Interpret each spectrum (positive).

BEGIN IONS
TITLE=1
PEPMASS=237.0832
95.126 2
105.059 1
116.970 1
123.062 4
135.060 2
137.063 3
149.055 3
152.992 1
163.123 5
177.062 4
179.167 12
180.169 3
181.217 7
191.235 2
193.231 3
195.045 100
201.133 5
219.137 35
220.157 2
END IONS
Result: Probably not a sample metabolite as such: calcium adduct ion, CaC8H21O3S+. A better scan would help confirm this. Observed at 23.7 min.

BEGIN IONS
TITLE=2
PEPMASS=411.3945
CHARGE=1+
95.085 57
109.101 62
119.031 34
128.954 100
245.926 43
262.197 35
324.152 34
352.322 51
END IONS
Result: Tentative composition C25H51N2O2+. This ion alone may not settle the call. Observed at 23.8 min.

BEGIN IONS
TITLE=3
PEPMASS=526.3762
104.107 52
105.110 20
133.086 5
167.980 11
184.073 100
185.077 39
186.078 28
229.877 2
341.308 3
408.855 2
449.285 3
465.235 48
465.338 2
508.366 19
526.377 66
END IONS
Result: Tentative composition C26H55NO7P+. What was isolated is the M+2 isotope of that ion. Observed at 24.7 min.

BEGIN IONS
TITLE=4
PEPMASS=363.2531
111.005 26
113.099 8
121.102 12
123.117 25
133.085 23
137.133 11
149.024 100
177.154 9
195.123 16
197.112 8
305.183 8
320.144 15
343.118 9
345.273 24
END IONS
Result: Tentative composition C22H35O4+. A better scan would help confirm this. Observed at 25.6 min.

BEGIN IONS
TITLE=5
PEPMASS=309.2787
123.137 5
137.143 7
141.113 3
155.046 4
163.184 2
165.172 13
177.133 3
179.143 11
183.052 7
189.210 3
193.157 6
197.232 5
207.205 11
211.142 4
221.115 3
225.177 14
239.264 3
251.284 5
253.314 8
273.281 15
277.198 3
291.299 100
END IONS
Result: Tentative composition C20H37O2+. Much of the strong signal is not assigned to this ion. Observed at 25.4 min.

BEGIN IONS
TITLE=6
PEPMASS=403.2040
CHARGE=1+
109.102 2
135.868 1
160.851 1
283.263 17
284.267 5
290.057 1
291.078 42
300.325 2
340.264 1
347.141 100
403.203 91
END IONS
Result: Peaks explained: 347.141 C19H24O4P+, 291.078 C15H16O4P+. Tentative composition C23H32O4P+. Observed at 26.8 min.
Chance of each structure for C23H31O4P [M+H]+: Cc1cc2c(c(C(C)(C)C)c1)OP(=O)(O)Oc1c(cc(C)cc1C(C)(C)C)C2 (0.16) | not listed (0.84)

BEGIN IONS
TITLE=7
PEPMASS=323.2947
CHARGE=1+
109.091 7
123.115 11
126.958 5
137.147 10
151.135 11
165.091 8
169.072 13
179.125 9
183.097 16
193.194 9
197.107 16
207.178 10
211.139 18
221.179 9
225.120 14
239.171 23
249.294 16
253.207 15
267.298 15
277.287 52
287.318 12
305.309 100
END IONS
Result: The ion is C21H39O2+. A better scan would help confirm this. Much of the strong signal is not assigned to this ion. Observed at 27.1 min.

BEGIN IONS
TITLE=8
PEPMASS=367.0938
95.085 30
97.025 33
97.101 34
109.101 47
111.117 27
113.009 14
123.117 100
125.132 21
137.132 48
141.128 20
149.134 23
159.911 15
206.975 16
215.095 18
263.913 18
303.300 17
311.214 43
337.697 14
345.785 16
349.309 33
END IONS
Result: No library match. Formula: undetermined. Low-mass fragments fit 141.128 C9H17O+, 137.132 C10H17+, 125.132 C9H17+, 123.117 C9H15+, 111.117 C8H15+, 109.101 C8H13+, 97.101 C7H13+, 95.085 C7H11+. Observed at 25.1 min.

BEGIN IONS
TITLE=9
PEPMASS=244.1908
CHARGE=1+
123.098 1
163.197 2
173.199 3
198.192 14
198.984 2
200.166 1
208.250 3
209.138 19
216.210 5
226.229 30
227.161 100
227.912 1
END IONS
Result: Tentative composition C13H26NO3+. Observed at 26.1 min.

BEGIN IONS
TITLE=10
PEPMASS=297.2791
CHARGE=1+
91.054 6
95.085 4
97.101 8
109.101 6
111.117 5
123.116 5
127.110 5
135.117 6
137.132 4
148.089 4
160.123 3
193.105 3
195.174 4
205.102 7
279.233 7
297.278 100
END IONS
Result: Fragments: 97.101 C7H13+, 91.054 C7H7+. Tentative composition C19H37O2+. Observed at 24.8 min.

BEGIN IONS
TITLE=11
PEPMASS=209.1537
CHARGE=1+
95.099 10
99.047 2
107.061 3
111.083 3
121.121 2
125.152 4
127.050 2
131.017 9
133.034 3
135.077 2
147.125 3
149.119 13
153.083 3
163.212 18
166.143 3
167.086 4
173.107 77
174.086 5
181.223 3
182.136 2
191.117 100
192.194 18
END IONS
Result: The ion is C13H21O2+. A better scan would help confirm this. Much of the strong signal is not assigned to this ion. Observed at 26.1 min.

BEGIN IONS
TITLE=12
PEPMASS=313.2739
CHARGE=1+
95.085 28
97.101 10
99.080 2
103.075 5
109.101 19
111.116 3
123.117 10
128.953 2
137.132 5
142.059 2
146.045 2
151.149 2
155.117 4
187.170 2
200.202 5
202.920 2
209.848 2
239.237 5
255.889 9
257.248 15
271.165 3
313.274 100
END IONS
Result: Probably MG 16:0, C19H38O4, as [M+H-H2O]+. Observed at 24.2 min.

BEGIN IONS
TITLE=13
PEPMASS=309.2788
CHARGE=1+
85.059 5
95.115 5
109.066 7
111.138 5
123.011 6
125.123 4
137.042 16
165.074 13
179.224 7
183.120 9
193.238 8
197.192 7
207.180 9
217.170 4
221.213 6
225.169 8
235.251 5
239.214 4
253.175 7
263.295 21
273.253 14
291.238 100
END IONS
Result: Tentative composition C20H37O2+. Much of the strong signal is not assigned to this ion. Observed at 26.4 min.

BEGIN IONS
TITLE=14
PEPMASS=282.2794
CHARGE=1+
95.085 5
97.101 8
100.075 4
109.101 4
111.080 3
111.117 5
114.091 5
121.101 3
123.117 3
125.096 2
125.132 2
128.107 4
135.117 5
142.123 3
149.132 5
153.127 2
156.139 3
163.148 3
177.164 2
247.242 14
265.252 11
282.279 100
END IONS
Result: Tentatively the lipid FA 18:1 amide (C18H35NO, [M+H]+). Observed at 25.8 min.

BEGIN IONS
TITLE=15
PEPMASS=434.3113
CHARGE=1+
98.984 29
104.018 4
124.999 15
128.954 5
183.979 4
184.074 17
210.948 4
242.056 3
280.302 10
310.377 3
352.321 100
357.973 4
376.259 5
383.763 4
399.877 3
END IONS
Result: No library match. Tentative formulas, best first: C22H44NO7+ (score 0.10, explains 30%). Observed at 23.9 min.

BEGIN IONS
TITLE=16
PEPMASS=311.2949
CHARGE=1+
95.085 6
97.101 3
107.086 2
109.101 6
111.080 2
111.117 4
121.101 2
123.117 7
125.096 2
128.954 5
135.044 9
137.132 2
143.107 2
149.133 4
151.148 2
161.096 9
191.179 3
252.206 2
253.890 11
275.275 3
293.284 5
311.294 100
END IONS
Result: Fragment formulas: 293.284 C20H37O+, 149.133 C11H17+, 123.117 C9H15+, 111.117 C8H15+, 109.101 C8H13+, 95.085 C7H11+. Ion C20H39O2+, likely [M+H]+ of C20H38O2; structure open. Observed at 27.1 min.

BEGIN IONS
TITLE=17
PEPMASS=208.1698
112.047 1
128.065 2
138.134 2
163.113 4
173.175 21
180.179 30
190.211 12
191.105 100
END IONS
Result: The ion is C13H22NO+. A better scan would help confirm this. Much of the strong signal is not assigned to this ion. Observed at 26.2 min.

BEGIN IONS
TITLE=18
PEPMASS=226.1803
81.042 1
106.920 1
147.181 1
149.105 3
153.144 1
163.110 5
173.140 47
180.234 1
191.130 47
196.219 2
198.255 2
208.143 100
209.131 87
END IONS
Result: The ion is C13H24NO2+. A better scan would help confirm this. Much of the strong signal is not assigned to this ion. Observed at 26.0 min.

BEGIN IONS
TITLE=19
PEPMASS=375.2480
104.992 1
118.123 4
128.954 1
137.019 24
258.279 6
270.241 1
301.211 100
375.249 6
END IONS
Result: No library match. Tentative formulas, best first: C18H35N2O6+ (score 0.20, explains 74%). Observed at 24.8 min.

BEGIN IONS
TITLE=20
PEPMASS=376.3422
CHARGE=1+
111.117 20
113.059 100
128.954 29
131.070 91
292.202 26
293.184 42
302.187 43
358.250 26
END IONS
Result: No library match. Formula: undetermined. Low-mass fragments fit 131.070 C6H11O3+, 113.059 C6H9O2+, 111.117 C8H15+. Observed at 23.7 min.

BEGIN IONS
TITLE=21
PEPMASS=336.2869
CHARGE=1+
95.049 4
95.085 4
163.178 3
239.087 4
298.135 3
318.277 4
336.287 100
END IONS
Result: [M+Na]+ of C19H39NO2; a weak lead is Heptadecanoyl Ethanolamide, CCCCCCCCCCCCCCCCC(=O)NCCO or something close to it. This ion alone may not settle the call. Observed at 25.1 min.

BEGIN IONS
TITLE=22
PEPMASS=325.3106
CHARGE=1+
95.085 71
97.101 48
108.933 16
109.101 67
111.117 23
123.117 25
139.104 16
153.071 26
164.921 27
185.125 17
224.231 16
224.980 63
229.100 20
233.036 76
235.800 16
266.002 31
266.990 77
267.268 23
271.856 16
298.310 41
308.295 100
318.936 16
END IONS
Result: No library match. Formula: undetermined. Low-mass fragments fit 123.117 C9H15+, 111.117 C8H15+, 109.101 C8H13+, 97.101 C7H13+, 95.085 C7H11+. Observed at 25.6 min.

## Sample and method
Organism: Homo sapiens
Instrument: LTQ Orbitrap Velos
Material: primary lung fibroblasts
Method: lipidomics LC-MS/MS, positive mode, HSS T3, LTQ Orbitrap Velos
Time: 36 h
Treatment: icMERS-CoV infection
Data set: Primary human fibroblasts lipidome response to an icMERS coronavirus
